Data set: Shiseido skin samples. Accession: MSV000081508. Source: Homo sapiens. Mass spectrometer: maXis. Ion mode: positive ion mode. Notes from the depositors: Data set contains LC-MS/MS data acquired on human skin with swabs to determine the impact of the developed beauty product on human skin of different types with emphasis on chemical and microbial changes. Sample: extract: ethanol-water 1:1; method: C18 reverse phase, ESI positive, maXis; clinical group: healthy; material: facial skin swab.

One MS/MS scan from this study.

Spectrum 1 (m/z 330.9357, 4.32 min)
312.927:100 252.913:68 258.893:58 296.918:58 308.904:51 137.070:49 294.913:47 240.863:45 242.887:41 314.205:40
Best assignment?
Losses from the precursor: H2O to 312.927, 2 H2O to 294.913.
